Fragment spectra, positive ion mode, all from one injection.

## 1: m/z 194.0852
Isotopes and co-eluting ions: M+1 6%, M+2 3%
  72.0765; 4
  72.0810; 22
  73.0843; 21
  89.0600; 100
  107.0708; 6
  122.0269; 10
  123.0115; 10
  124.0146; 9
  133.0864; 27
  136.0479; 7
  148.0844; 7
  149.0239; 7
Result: Ion formula probably C7H16NO3S+. (p = 0.73). RT = 9.8 min CE 40.
Annotated peaks: m/z 72.0810 C4H10N+ (C3H6O3S lost); m/z 89.0600 C4H9O2+ (C3H7NOS lost); m/z 107.0708 C4H11O3+ (C3H5NS lost); m/z 122.0269 C3H8NO2S+ (C4H8O lost); m/z 123.0115 C3H7O3S+ (C4H9N lost); m/z 133.0864 C6H13O3+ (CH3NS lost)

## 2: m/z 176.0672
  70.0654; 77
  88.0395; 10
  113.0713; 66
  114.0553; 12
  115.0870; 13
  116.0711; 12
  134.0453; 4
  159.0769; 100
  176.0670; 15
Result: Ion formula probably C5H10N3O4+. This spectrum alone may not be enough to confirm it. The spectrum may be mixed. RT = 9.8 min CE 40.

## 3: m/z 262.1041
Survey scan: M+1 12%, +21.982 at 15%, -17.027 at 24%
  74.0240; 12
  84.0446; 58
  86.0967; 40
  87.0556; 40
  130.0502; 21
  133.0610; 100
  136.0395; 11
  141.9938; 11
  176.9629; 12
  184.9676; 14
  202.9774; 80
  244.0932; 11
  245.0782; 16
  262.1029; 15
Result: Tentatively gamma-Glutamylasparagine, NC(=O)CC(NC(=O)CCC(N)C(=O)O)C(=O)O (C9H15N3O6, [M+H]+). Likely class: Carboxylic acids and derivatives. (p = 0.53). RT = 9.8 min CE 40.
Chance of each structure for C9H15N3O6 [M+H]+: gamma-Glutamylasparagine, NC(=O)CC(NC(=O)CCC(N)C(=O)O)C(=O)O, p=0.53; not listed, p=0.47
Annotated peaks: m/z 74.0240 C2H4NO2+ (C7H12N2O4 lost); m/z 84.0446 C4H6NO+ (C5H10N2O5 lost); m/z 86.0967 C5H12N+ (C4H4N2O6 lost); m/z 87.0556 C3H7N2O+ (C6H9NO5 lost); m/z 130.0502 C5H8NO3+ (C4H8N2O3 lost); m/z 133.0610 C4H9N2O3+ (C5H7NO3 lost); m/z 136.0395 C7H6NO2+ (C2H10N2O4 lost); m/z 244.0932 C9H14N3O5+ (H2O lost); m/z 245.0782 C9H13N2O6+ (NH3 lost); m/z 262.1029 precursor

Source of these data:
Instrument: Thermo Q Exactive HF-X Orbitrap
Method: positive ion data-dependent MS/MS
Run type: pooled QC
This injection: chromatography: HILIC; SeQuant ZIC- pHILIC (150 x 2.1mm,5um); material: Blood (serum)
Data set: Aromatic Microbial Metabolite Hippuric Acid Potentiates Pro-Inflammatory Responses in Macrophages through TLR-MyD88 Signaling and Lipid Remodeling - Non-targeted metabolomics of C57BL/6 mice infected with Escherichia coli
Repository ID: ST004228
